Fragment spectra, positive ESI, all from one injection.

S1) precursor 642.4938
strong (>30%): 211.061 [C10H11O5+] 213.075 [C10H13O5+]
medium (5-30%): 193.048 195.065 [C10H11O4+] 212.065 229.073 351.298 366.302 369.313 391.275
weak (<5%): 183.089 184.057 199.145 209.081 [C11H13O4+] 213.109 223.091 235.065 325.199 352.298 [C25H38N+] 385.347 411.390 412.368
Assignment: Ion C36H68NO8+, likely [M+NH4]+ of C36H64O8; structure open. Another ion of the same compound would help confirm this. Estimated probability 0.75. Retention time: 10.4 min.

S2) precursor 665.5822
strong (>30%): 351.299 [C21H39N2O2+] 352.286 [C21H38NO3+] 365.312 369.311 [C21H41N2O3+] 383.328 665.583 [C40H77N2O5+ precursor]
medium (5-30%): 237.223 333.291 [C21H37N2O+] 334.292 353.291 366.303 367.300 370.314 384.331 387.320 [C21H43N2O4+] 388.325 397.343 [C23H45N2O3+] 401.330 411.355 564.503 663.402 663.483
Assignment: Ion formula probably C40H77N2O5+. A better scan would help confirm this. Estimated probability 0.88. Retention time: 9.3 min.

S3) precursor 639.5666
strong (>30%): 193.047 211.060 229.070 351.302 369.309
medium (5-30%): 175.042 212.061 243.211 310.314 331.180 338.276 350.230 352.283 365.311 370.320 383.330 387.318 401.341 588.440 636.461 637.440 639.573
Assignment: Ion formula probably C38H75N2O5+. Retention time: 10.3 min.

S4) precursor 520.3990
strong (>30%): 250.143 [C14H20NO3+] 520.398 [C31H54NO5+ precursor]
medium (5-30%): 190.121 191.108 209.117 [C12H17O3+] 232.133 [C14H18NO2+] 251.148 278.138 [C15H20NO4+] 279.139 296.147 297.154 408.271
weak (<5%): 208.057 219.101 236.128 237.110 252.149 362.272 409.289
Assignment: Ion formula probably C31H54NO5+. A better scan would help confirm this. Estimated probability 0.79. Retention time: 9.6 min.

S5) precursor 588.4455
strong (>30%): 213.076 [C10H13O5+]
medium (5-30%): 185.078 193.051 195.065 [C10H11O4+] 211.059 [C10H11O5+] 214.078 479.259
weak (<5%): 177.056 177.087 194.126 196.071 212.064 231.081 251.128 267.123 269.135 270.141 287.149 309.202 531.364 538.428 570.467
Assignment: Ion formula probably C32H62NO8+. Another ion of the same compound would help confirm this. Estimated probability 0.75. Retention time: 9.6 min.

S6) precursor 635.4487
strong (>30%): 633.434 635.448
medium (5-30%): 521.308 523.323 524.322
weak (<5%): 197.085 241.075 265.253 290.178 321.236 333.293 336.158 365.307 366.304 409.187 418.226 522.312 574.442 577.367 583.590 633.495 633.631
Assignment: Ion formula probably C35H64NaO8+. Another ion of the same compound would help confirm this. Retention time: 10.2 min.

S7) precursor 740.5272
strong (>30%): 551.503 599.502 [C35H63N6O2+] 600.509 603.535
medium (5-30%): 225.077 239.057 [C12H7N4O2+] 263.235 [C16H29N3+•] 325.286 552.510 [C33H66N3O3+] 601.508 720.521
weak (<5%): 177.162 326.173 401.308 565.506 [C33H65N4O3+] 580.351 593.377 [C32H53N2O8+] 602.527 604.542 721.521 737.505 738.509
Assignment: Ion formula probably C37H70N7O8+. The call may need more than this one scan. Estimated probability 0.57. Retention time: 10.1 min.

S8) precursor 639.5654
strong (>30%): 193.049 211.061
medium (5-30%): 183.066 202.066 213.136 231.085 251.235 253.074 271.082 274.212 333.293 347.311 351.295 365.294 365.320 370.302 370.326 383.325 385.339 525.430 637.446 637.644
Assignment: Ion formula probably C38H75N2O5+. A better scan would help confirm this. Retention time: 10.4 min.

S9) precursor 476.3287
strong (>30%): 291.114 347.176 [C22H23N2O2+]
medium (5-30%): 235.050 275.271 292.115 348.179 403.246
weak (<5%): 225.130 231.133 233.120 265.139 291.226 293.115 306.223 317.196 331.339 361.186 365.210 400.347 439.306 473.356 474.357
Assignment: Ion formula probably C30H42N3O2+. A better scan would help confirm this. Estimated probability 0.78. Retention time: 9.4 min.
Structure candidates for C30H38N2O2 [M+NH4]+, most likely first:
Elacestrant, CCNCCc1ccc(CN(CC)c2cc(OC)ccc2C2CCc3cc(O)ccc3C2)cc1, p=30%
not listed, p=70%

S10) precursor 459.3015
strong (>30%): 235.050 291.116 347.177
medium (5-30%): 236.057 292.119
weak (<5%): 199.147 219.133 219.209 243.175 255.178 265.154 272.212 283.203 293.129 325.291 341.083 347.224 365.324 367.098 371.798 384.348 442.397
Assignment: Ion formula probably C28H44O3P+. A better scan would help confirm this. Retention time: 9.4 min.

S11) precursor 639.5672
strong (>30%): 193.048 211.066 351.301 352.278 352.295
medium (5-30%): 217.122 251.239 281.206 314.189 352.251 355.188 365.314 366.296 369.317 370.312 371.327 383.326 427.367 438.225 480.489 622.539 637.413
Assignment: Ion formula probably C38H75N2O5+. A better scan would help confirm this. Retention time: 10.3 min.

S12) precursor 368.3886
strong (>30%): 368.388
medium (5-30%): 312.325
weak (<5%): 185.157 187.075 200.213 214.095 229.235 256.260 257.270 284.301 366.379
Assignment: Ion formula probably C24H50NO+. Retention time: 10.2 min.

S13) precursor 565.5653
strong (>30%): 282.279 [C18H36NO+] 310.311 [C20H40NO+]
medium (5-30%): 281.297 283.282 299.306 [C18H39N2O+] 309.331 311.315 327.337 [C20H43N2O+]
weak (<5%): 189.124 248.214 282.070 284.283 295.185 312.317 328.335 329.336 473.371 540.232 550.444 562.350 563.261 563.431
Assignment: Likely N-[2-(hexadecanoylamino)ethyl]octadecanamide, CCCCCCCCCCCCCCCCCC(=O)NCCNC(=O)CCCCCCCCCCCCCCC or a close isomer (C36H72N2O2, [M+H]+). Estimated probability 0.71. Retention time: 9.6 min.
Structure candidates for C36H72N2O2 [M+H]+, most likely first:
N-[2-(hexadecanoylamino)ethyl]octadecanamide, CCCCCCCCCCCCCCCCCC(=O)NCCNC(=O)CCCCCCCCCCCCCCC, p=71%
not listed, p=29%

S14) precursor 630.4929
strong (>30%): 195.065 [C10H11O4+] 221.044 [C11H9O5+] 223.062 239.054 [C11H11O6+] 241.070 [C11H13O6+]
medium (5-30%): 173.135 179.033 [C9H7O4+] 193.052 196.081 [C6H14NO6+] 197.080 [C10H13O4+] 198.087 222.049 242.075 265.191 295.123 297.139 349.210 521.305
weak (<5%): 208.088 211.062 214.078 265.110
Assignment: Ion formula probably C35H68NO8+. A better scan would help confirm this. Estimated probability 0.83. Retention time: 10.2 min.

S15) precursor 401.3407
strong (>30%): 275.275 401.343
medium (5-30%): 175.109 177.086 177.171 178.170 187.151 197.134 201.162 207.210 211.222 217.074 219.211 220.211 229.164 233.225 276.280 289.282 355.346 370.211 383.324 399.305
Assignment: Ion C27H45O2+, likely [M+H]+ of C27H44O2; structure open. Retention time: 9.4 min.

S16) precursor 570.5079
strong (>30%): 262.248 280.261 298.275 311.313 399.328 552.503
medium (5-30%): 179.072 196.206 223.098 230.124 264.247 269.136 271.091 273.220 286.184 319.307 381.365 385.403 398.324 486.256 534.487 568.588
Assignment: Ion formula probably C34H68NO5+. Retention time: 9.9 min.

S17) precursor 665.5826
strong (>30%): 351.301 [C21H39N2O2+] 352.288 [C24H36N2+•] 369.312 [C21H41N2O3+] 665.580 [C40H77N2O5+ precursor]
medium (5-30%): 237.221 [C16H29O+] 254.243 279.272 333.296 334.293 365.316 [C22H41N2O2+] 366.300 [C22H40NO3+] 367.316 370.309 383.330 387.333 388.336 397.344 [C23H45N2O3+] 401.339 411.362 648.579 [C40H76N2O4+•] 662.495 663.516
Assignment: Ion formula probably C40H77N2O5+. Estimated probability 0.81. Retention time: 10.3 min.

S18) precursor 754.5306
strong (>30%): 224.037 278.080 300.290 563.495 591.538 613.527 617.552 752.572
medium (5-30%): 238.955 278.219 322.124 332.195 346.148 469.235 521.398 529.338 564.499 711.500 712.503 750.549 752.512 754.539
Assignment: Ion formula probably C40H78NNaO8P+. A better scan would help confirm this. Retention time: 10.4 min.

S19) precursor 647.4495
strong (>30%): 535.321 [C28H48NaO8+] 647.446 [C36H64NaO8+ precursor]
medium (5-30%): 211.061 213.076 [C10H13O5+] 231.083 [C8H16NaO6+] 363.179 423.203 474.295 [C26H43NaO6+•] 475.302 [C26H44NaO6+] 536.325 537.344 587.422 588.433 [C34H61NaO6+•] 589.443 590.440
weak (<5%): 212.066 305.166 325.194 [C25H25+] 364.188 477.319 538.342 645.498
Assignment: Ion formula probably C36H64NaO8+. A better scan would help confirm this. Estimated probability 0.71. Retention time: 10.4 min.

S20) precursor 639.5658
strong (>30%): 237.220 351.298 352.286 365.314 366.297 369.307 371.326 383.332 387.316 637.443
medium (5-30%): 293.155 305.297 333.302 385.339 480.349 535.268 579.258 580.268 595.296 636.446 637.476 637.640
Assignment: Ion formula probably C38H75N2O5+. Retention time: 9.7 min.

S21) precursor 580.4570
strong (>30%): 264.123 [C14H18NO4+]
medium (5-30%): 190.125 192.136 193.087 207.103 218.118 [C13H16NO2+] 220.095 221.095 [C16H13O+] 234.111 236.130 246.115 254.136 262.109 265.125 282.131 395.358 580.449
weak (<5%): 175.155 207.069 216.098 219.126 540.454
Assignment: Ion formula probably C34H62NO6+. Another ion of the same compound would help confirm this. Estimated probability 0.62. Retention time: 9.8 min.

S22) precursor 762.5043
strong (>30%): 599.501 617.549 621.486 622.486 719.453
medium (5-30%): 184.073 209.134 259.239 276.277 277.270 278.274 398.358 439.223 558.527 600.503 601.517 603.537 618.546 [C39H72NO4+] 619.552 720.464 721.467 [C38H69NNaO8P+•] 762.499 [C41H74NNaO8P+ precursor]
Assignment: Ion formula probably C41H74NNaO8P+. Class: Glycerophospholipids. Estimated probability 0.74. Retention time: 10.2 min.

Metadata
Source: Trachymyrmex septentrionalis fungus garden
Mass spectrometer: maXis
Sample metadata: material: fungus garden; extract: dichloromethane/methanol; method: C18 reversed phase, ESI, maXis Q-TOF
Data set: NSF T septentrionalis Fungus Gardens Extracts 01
